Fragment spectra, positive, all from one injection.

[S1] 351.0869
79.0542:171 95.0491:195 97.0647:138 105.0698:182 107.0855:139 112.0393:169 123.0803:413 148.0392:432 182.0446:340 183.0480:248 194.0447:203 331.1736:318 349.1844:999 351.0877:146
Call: The ion is C20H15O6+. This scan alone may not settle the call. Retention 233 s.

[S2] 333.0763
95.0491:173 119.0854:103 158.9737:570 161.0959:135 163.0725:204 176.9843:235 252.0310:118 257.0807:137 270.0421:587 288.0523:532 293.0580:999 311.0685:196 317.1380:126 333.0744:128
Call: Likely metal adduct ion. Retention 233 s.

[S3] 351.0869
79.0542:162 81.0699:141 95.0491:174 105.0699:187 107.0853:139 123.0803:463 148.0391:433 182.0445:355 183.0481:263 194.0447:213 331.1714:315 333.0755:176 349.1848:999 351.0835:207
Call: The ion is C20H15O6+. This scan alone may not settle the call. Retention 234 s.

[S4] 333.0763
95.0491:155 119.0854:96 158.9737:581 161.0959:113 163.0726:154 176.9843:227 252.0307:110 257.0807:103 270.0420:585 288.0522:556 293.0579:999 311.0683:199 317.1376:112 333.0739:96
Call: Likely metal adduct ion. Retention 234 s.

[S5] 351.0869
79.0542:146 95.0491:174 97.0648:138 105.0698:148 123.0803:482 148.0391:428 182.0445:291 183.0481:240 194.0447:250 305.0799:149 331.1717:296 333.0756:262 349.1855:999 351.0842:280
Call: The ion is C20H15O6+. This scan alone may not settle the call. Retention 234 s.

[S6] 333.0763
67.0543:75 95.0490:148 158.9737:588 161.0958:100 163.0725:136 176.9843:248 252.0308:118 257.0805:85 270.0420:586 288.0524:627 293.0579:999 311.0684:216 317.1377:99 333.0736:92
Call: Best ion formula, uncertain: C20H13O5+. This scan alone may not settle the call. Some main peaks are unassigned, so the spectrum may be mixed. Retention 234 s.

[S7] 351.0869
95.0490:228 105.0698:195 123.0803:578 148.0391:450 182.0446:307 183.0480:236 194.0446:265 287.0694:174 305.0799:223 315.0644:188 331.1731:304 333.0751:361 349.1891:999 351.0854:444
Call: The ion is C20H15O6+. This scan alone may not settle the call. Retention 234 s.

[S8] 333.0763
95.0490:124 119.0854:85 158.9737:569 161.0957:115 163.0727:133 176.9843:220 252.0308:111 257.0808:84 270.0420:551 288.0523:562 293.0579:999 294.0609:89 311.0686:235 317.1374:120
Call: Likely metal adduct ion. Retention 234 s.

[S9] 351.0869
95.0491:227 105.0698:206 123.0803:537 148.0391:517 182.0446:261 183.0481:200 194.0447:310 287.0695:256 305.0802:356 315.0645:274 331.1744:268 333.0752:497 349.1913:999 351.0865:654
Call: Best ion formula, uncertain: C20H15O6+. Retention 234 s.

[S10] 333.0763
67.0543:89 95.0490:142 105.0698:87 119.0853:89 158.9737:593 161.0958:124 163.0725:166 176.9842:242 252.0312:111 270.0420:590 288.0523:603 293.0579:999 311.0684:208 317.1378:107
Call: Likely metal adduct ion. Retention 234 s.

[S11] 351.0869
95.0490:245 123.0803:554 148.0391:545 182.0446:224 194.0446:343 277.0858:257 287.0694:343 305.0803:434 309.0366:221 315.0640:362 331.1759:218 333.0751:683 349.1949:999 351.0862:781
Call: Best ion formula, uncertain: C20H15O6+. Retention 234 s.

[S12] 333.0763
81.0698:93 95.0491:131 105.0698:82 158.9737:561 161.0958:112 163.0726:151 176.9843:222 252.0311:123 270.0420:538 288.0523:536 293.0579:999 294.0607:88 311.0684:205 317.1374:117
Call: Likely metal adduct ion. Retention 234 s.

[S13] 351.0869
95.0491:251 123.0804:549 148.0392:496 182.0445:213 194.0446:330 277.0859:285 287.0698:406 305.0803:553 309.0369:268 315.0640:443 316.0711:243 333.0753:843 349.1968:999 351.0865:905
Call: Neutral losses: H2O to 333.0753, CH2O2 to 305.0803, CH2O2 + H2O to 287.0698, C2H2O3 to 277.0859. Retention 234 s.

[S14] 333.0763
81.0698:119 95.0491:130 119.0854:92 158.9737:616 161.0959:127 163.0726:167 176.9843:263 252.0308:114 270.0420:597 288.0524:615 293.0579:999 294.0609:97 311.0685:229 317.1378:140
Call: Likely metal adduct ion. Retention 234 s.

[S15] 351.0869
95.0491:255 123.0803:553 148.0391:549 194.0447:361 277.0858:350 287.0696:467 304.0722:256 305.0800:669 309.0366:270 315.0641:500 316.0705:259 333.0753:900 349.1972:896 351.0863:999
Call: Neutral losses: H2O to 333.0753, CH2O2 to 305.0800, CH2O2 + H2O to 287.0696, C2H2O3 to 277.0858. Retention 235 s.

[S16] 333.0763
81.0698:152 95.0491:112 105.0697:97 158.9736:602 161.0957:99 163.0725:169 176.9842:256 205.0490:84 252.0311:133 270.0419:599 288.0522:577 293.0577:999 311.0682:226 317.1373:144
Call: Likely metal adduct ion. Retention 235 s.

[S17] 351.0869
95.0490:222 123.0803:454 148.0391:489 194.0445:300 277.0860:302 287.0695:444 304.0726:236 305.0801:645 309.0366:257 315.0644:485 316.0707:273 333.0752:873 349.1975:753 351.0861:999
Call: Neutral losses: H2O to 333.0752, 2 H2O to 315.0644, CH2O2 to 305.0801, CH2O2 + H2O to 287.0695. Retention 235 s.

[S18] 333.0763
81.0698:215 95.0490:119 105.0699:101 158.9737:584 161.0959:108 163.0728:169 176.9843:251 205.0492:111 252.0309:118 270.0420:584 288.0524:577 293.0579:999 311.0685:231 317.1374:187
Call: Likely metal adduct ion. Retention 235 s.

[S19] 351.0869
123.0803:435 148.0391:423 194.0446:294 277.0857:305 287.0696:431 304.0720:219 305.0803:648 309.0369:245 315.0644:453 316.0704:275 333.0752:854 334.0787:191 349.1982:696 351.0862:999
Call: Neutral losses: H2O to 333.0752, 2 H2O to 315.0644, CH2O2 to 305.0803, CH2O2 + H2O to 287.0696. Retention 235 s.

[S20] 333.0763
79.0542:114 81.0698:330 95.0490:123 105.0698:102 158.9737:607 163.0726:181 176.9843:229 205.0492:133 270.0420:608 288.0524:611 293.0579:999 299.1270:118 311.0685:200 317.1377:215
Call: Likely metal adduct ion. Retention 235 s.

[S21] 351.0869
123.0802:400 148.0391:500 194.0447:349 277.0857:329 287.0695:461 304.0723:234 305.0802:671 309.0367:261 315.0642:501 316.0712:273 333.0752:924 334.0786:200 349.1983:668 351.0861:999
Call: Neutral losses: H2O to 333.0752, CH2O2 to 305.0802, CH2O2 + H2O to 287.0695, C2H2O3 to 277.0857. Retention 235 s.

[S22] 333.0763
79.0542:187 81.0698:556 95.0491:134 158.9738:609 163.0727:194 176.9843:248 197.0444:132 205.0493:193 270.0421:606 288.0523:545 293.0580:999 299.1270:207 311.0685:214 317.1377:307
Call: Likely metal adduct ion. Retention 235 s.

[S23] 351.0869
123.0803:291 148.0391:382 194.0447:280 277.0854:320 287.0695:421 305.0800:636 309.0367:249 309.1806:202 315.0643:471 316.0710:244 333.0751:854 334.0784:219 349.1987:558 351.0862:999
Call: Neutral losses: H2O to 333.0751, CH2O2 + H2O to 287.0695, C2H2O3 to 277.0854. Retention 235 s.

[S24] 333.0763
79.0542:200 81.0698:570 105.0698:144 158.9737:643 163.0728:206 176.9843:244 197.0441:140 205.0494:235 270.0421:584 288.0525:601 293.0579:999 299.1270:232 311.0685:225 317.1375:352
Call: Likely metal adduct ion. Retention 235 s.

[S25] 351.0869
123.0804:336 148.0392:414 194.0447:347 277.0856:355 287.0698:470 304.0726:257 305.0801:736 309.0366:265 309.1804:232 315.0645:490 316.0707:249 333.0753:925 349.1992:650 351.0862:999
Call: Neutral losses: H2O to 333.0753, 2 H2O to 315.0645, CH2O2 to 305.0801, CH2O2 + H2O to 287.0698. Retention 235 s.

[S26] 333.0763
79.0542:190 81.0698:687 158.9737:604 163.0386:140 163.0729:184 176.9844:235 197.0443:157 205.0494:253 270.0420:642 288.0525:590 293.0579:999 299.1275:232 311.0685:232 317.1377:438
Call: Likely metal adduct ion. Retention 235 s.

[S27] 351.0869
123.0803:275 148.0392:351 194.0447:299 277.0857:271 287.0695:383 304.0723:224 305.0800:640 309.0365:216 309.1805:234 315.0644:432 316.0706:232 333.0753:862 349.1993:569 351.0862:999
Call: Neutral losses: H2O to 333.0753, 2 H2O to 315.0644, CH2O2 to 305.0800, CH2O2 + H2O to 287.0695. Retention 236 s.

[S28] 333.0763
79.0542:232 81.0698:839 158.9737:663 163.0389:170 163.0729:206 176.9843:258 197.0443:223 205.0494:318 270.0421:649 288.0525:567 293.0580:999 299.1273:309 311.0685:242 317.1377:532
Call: Likely metal adduct ion. Retention 236 s.

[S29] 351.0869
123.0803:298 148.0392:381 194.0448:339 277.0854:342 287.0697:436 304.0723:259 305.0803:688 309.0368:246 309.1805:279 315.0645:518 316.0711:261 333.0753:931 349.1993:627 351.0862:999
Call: Neutral losses: H2O to 333.0753, 2 H2O to 315.0645, CH2O2 to 305.0803, CH2O2 + H2O to 287.0697. Retention 236 s.

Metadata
Mass spectrometer: Q Exactive
Study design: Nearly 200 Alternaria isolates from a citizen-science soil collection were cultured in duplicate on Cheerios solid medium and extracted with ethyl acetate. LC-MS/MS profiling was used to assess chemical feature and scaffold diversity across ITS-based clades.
Run type: pooled QC
Method: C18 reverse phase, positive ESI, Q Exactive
Study: Chemical and Genetic Fungal Diversity
